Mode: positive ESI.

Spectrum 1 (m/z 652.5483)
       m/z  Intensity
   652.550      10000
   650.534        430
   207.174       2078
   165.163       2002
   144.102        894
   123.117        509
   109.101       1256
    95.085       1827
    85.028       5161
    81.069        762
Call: Ion C39H74NO6+, likely [M]+ of C39H74NO6; structure open. A better scan would help confirm this. Elutes at 21.0 min.

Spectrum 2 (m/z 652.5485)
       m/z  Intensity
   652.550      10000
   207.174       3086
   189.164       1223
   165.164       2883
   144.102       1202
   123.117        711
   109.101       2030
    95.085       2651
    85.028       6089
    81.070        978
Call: Ion C39H74NO6+, likely [M]+ of C39H74NO6; structure open. A better scan would help confirm this. Elutes at 21.0 min.

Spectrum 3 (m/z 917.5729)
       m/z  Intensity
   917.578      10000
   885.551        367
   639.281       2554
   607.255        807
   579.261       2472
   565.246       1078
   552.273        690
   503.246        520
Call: Best ion formula, uncertain: C56H77N4O7+. A better scan would help confirm this. Elutes at 21.0 min.
Candidates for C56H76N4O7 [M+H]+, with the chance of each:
  C=Cc1c(C)c2cc3nc(c4c5nc(cc6[nH]c(cc1[nH]2)c(C)c6CC)C(C)=C5C(=O)OC4(OC)C(=O)OC)C(CCC(=O)OCC=C(C)CCCC(C)CCCC(C)CCCC(C)C)C3C, p=26%
  C=Cc1c2[nH]c(c1C)C=C1N=C(C(=C(O)C(=O)OC)C3=NC(=CC4=NC(=C2)C(C)=C4CC)C(C)=C3C(=O)OC)C(CCC(=O)OCC=C(C)CCCC(C)CCCC(C)CCCC(C)C)C1C, p=17%
  none of these, p=57%

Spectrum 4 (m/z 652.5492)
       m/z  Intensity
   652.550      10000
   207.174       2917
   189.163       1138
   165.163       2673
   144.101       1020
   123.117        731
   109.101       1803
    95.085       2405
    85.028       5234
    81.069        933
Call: Ion C39H74NO6+, likely [M]+ of C39H74NO6; structure open. A better scan would help confirm this. Elutes at 21.1 min.

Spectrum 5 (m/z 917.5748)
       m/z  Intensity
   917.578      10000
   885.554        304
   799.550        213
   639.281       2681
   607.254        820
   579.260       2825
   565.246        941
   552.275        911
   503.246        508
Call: Best ion formula, uncertain: C56H77N4O7+. A better scan would help confirm this. Elutes at 21.1 min.
Candidates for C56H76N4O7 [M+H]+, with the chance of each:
  C=Cc1c(C)c2cc3nc(c4c5nc(cc6[nH]c(cc1[nH]2)c(C)c6CC)C(C)=C5C(=O)OC4(OC)C(=O)OC)C(CCC(=O)OCC=C(C)CCCC(C)CCCC(C)CCCC(C)C)C3C, p=26%
  C=Cc1c2[nH]c(c1C)C=C1N=C(C(=C(O)C(=O)OC)C3=NC(=CC4=NC(=C2)C(C)=C4CC)C(C)=C3C(=O)OC)C(CCC(=O)OCC=C(C)CCCC(C)CCCC(C)CCCC(C)C)C1C, p=17%
  none of these, p=57%

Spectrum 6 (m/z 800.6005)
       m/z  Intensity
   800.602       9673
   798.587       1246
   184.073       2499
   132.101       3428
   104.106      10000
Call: Best ion formula, uncertain: C48H82NO8+. Elutes at 21.1 min.

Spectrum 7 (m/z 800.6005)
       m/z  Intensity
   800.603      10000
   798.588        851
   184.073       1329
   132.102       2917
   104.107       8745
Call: Best ion formula, uncertain: C48H82NO8+. Elutes at 21.1 min.

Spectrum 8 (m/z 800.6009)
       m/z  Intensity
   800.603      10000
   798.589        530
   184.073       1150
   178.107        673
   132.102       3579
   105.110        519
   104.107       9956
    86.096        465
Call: Best ion formula, uncertain: C48H82NO8+. Elutes at 21.1 min.

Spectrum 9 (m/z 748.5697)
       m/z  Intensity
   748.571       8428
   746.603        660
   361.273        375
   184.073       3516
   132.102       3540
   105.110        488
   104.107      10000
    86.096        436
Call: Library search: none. Ranked ion formulas (unconfirmed): C44H78NO8+ (84% of fragment height). By mass alone: 132.102 C6H14NO2+, 104.107 C5H14NO+. Elutes at 21.2 min.

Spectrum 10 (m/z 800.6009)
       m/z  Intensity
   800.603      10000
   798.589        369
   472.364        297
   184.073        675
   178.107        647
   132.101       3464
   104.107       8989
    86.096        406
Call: Best ion formula, uncertain: C48H82NO8+. Elutes at 21.2 min.

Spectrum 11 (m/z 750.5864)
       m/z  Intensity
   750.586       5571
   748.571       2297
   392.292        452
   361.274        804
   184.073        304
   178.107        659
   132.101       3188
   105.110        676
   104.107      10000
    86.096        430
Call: Ion C44H80NO8+, likely [M+H]+ of C44H79NO8; structure open. Class: Glycerolipids. Elutes at 21.2 min.

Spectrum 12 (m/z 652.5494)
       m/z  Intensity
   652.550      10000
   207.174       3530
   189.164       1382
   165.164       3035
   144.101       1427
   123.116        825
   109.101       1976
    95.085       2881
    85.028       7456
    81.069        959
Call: Ion C39H74NO6+, likely [M]+ of C39H74NO6; structure open. A better scan would help confirm this. Elutes at 21.3 min.

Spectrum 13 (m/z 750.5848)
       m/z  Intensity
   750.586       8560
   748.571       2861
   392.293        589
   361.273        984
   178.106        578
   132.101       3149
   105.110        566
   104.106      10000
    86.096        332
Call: Ion C44H80NO8+, likely [M+H]+ of C44H79NO8; structure open. Class: Glycerolipids. Elutes at 21.3 min.

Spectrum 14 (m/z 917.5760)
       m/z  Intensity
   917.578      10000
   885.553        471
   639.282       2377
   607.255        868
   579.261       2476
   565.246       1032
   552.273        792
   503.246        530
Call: Ion C56H77N4O7+, likely [M+H]+ of C56H76N4O7; structure open. A better scan would help confirm this. Elutes at 21.3 min.
Candidates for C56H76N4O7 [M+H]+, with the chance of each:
  C=Cc1c(C)c2cc3nc(c4c5nc(cc6[nH]c(cc1[nH]2)c(C)c6CC)C(C)=C5C(=O)OC4(OC)C(=O)OC)C(CCC(=O)OCC=C(C)CCCC(C)CCCC(C)CCCC(C)C)C3C, p=29%
  C=Cc1c2[nH]c(c1C)C=C1N=C(C(=C(O)C(=O)OC)C3=NC(=CC4=NC(=C2)C(C)=C4CC)C(C)=C3C(=O)OC)C(CCC(=O)OCC=C(C)CCCC(C)CCCC(C)CCCC(C)C)C1C, p=20%
  none of these, p=51%

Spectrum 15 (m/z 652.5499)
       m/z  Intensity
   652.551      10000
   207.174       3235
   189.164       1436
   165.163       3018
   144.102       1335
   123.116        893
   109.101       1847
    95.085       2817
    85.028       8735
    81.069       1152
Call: Ion C39H74NO6+, likely [M]+ of C39H74NO6; structure open. A better scan would help confirm this. Elutes at 21.3 min.

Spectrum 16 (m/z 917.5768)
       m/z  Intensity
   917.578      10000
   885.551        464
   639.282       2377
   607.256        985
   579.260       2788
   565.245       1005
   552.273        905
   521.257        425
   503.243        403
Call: Ion C56H77N4O7+, likely [M+H]+ of C56H76N4O7; structure open. Class: Tetrapyrroles and derivatives. A better scan would help confirm this. Elutes at 21.3 min.
Candidates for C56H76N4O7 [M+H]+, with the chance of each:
  C=Cc1c(C)c2cc3nc(c4c5nc(cc6[nH]c(cc1[nH]2)c(C)c6CC)C(C)=C5C(=O)OC4(OC)C(=O)OC)C(CCC(=O)OCC=C(C)CCCC(C)CCCC(C)CCCC(C)C)C3C, p=29%
  C=Cc1c2[nH]c(c1C)C=C1N=C(C(=C(O)C(=O)OC)C3=NC(=CC4=NC(=C2)C(C)=C4CC)C(C)=C3C(=O)OC)C(CCC(=O)OCC=C(C)CCCC(C)CCCC(C)CCCC(C)C)C1C, p=20%
  none of these, p=51%

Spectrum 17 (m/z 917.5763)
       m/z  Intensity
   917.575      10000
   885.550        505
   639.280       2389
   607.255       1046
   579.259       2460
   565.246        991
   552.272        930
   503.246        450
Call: Ion C56H77N4O7+, likely [M+H]+ of C56H76N4O7; structure open. Class: Tetrapyrroles and derivatives. A better scan would help confirm this. Elutes at 21.3 min.
Candidates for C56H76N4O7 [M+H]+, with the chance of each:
  C=Cc1c(C)c2cc3nc(c4c5nc(cc6[nH]c(cc1[nH]2)c(C)c6CC)C(C)=C5C(=O)OC4(OC)C(=O)OC)C(CCC(=O)OCC=C(C)CCCC(C)CCCC(C)CCCC(C)C)C3C, p=26%
  C=Cc1c2[nH]c(c1C)C=C1N=C(C(=C(O)C(=O)OC)C3=NC(=CC4=NC(=C2)C(C)=C4CC)C(C)=C3C(=O)OC)C(CCC(=O)OCC=C(C)CCCC(C)CCCC(C)CCCC(C)C)C1C, p=17%
  none of these, p=57%

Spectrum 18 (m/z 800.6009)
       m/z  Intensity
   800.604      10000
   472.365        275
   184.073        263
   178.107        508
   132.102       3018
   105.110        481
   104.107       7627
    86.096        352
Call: Best ion formula, uncertain: C48H82NO8+. Elutes at 21.4 min.

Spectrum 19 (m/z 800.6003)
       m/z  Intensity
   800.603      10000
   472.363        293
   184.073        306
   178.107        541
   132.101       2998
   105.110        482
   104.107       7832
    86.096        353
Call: Best ion formula, uncertain: C48H82NO8+. Elutes at 21.4 min.

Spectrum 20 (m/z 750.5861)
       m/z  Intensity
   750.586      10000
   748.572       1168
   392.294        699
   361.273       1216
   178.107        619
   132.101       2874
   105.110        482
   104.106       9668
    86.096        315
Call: Ion C44H80NO8+, likely [M+H]+ of C44H79NO8; structure open. Class: Glycerolipids. Elutes at 21.4 min.

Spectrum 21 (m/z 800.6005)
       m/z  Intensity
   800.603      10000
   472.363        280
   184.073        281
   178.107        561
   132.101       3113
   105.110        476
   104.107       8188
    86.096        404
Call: Best ion formula, uncertain: C48H82NO8+. Elutes at 21.4 min.

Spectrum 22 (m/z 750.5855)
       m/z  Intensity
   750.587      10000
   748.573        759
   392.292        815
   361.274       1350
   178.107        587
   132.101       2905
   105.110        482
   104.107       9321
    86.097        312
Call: Ion C44H80NO8+, likely [M+H]+ of C44H79NO8; structure open. Class: Glycerolipids. Elutes at 21.4 min.

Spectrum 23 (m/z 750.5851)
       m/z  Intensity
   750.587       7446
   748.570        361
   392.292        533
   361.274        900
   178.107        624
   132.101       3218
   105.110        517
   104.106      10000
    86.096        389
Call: Ion C44H80NO8+, likely [M+H]+ of C44H79NO8; structure open. Class: Glycerolipids. Elutes at 21.4 min.

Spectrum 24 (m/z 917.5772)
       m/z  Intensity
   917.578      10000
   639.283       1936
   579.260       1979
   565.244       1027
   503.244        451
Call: Best ion formula, uncertain: C56H77N4O7+. Class: Tetrapyrroles and derivatives. Elutes at 21.5 min.
Candidates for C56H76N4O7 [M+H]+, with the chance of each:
  C=Cc1c2[nH]c(c1C)C=C1N=C(C(=C(O)C(=O)OC)C3=NC(=CC4=NC(=C2)C(C)=C4CC)C(C)=C3C(=O)OC)C(CCC(=O)OCC=C(C)CCCC(C)CCCC(C)CCCC(C)C)C1C, p=19%
  C=Cc1c(C)c2cc3nc(c4c5nc(cc6[nH]c(cc1[nH]2)c(C)c6CC)C(C)=C5C(=O)OC4(OC)C(=O)OC)C(CCC(=O)OCC=C(C)CCCC(C)CCCC(C)CCCC(C)C)C3C, p=19%
  none of these, p=62%

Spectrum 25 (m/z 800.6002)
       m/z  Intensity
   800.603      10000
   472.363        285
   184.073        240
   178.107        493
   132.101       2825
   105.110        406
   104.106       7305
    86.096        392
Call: Best ion formula, uncertain: C48H82NO8+. Elutes at 21.6 min.

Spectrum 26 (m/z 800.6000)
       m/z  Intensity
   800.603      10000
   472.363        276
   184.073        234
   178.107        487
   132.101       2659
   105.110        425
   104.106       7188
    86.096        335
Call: Best ion formula, uncertain: C48H82NO8+. Elutes at 21.6 min.

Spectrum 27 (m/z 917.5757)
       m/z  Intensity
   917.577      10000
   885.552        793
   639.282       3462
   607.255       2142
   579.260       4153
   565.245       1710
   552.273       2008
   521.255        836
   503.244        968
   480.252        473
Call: Tentatively C=Cc1c(C)c2cc3nc(c4c5nc(cc6[nH]c(cc1[nH]2)c(C)c6CC)C(C)=C5C(=O)OC4(OC)C(=O)OC)C(CCC(=O)OCC=C(C)CCCC(C)CCCC(C)CCCC(C)C)C3C or a related isomer (C56H76N4O7, [M+H]+). A better scan would help confirm this. Elutes at 21.7 min.
Candidates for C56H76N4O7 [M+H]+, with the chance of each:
  C=Cc1c(C)c2cc3nc(c4c5nc(cc6[nH]c(cc1[nH]2)c(C)c6CC)C(C)=C5C(=O)OC4(OC)C(=O)OC)C(CCC(=O)OCC=C(C)CCCC(C)CCCC(C)CCCC(C)C)C3C, p=59%
  none of these, p=41%

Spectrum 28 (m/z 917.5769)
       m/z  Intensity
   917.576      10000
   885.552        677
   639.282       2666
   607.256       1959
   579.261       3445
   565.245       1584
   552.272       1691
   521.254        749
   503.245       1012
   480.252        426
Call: Tentatively C=Cc1c(C)c2cc3nc(c4c5nc(cc6[nH]c(cc1[nH]2)c(C)c6CC)C(C)=C5C(=O)OC4(OC)C(=O)OC)C(CCC(=O)OCC=C(C)CCCC(C)CCCC(C)CCCC(C)C)C3C or a related isomer (C56H76N4O7, [M+H]+). A better scan would help confirm this. Elutes at 21.7 min.
Candidates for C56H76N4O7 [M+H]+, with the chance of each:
  C=Cc1c(C)c2cc3nc(c4c5nc(cc6[nH]c(cc1[nH]2)c(C)c6CC)C(C)=C5C(=O)OC4(OC)C(=O)OC)C(CCC(=O)OCC=C(C)CCCC(C)CCCC(C)CCCC(C)C)C3C, p=60%
  none of these, p=40%

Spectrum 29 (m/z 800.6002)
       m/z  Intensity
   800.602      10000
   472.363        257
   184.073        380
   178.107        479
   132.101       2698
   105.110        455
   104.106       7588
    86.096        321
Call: Best ion formula, uncertain: C48H82NO8+. Elutes at 21.9 min.

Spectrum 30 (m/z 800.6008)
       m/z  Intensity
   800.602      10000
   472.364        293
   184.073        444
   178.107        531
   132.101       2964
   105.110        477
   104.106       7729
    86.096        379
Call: Best ion formula, uncertain: C48H82NO8+. Elutes at 21.9 min.

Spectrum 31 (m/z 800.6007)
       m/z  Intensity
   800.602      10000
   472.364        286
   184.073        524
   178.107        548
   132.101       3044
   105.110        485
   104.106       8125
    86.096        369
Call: Best ion formula, uncertain: C48H82NO8+. Elutes at 21.9 min.

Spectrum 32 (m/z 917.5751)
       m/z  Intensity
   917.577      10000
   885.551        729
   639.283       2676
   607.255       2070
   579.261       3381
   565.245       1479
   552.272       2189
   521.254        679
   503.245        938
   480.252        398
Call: Ion C56H77N4O7+, likely [M+H]+ of C56H76N4O7; structure open. A better scan would help confirm this. Elutes at 22.0 min.
Candidates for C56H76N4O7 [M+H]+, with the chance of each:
  C=Cc1c(C)c2cc3nc(c4c5nc(cc6[nH]c(cc1[nH]2)c(C)c6CC)C(C)=C5C(=O)OC4(OC)C(=O)OC)C(CCC(=O)OCC=C(C)CCCC(C)CCCC(C)CCCC(C)C)C3C, p=29%
  C=Cc1c2[nH]c(c1C)C=C1N=C(C(=C(O)C(=O)OC)C3=NC(=CC4=NC(=C2)C(C)=C4CC)C(C)=C3C(=O)OC)C(CCC(=O)OCC=C(C)CCCC(C)CCCC(C)CCCC(C)C)C1C, p=20%
  none of these, p=51%

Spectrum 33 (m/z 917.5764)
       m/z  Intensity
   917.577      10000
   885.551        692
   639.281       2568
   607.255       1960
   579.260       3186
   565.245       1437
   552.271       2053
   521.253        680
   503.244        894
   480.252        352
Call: Ion C56H77N4O7+, likely [M+H]+ of C56H76N4O7; structure open. A better scan would help confirm this. Elutes at 22.0 min.
Candidates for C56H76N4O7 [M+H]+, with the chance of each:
  C=Cc1c(C)c2cc3nc(c4c5nc(cc6[nH]c(cc1[nH]2)c(C)c6CC)C(C)=C5C(=O)OC4(OC)C(=O)OC)C(CCC(=O)OCC=C(C)CCCC(C)CCCC(C)CCCC(C)C)C3C, p=29%
  C=Cc1c2[nH]c(c1C)C=C1N=C(C(=C(O)C(=O)OC)C3=NC(=CC4=NC(=C2)C(C)=C4CC)C(C)=C3C(=O)OC)C(CCC(=O)OCC=C(C)CCCC(C)CCCC(C)CCCC(C)C)C1C, p=20%
  none of these, p=51%

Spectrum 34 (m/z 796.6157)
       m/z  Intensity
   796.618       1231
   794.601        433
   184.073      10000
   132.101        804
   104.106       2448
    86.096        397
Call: Best ion formula, uncertain: C44H88NNaO7P+. Elutes at 22.0 min.

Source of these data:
Species: Orbicella faveolata
Acquired on: impact II
Preparation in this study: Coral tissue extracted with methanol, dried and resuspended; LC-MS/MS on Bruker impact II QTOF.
Material: coral tissue extract
Time: Summer
Setting: ECA
Study: Orbicella faveolata Coral Study (NSU Summer and Fall samples)
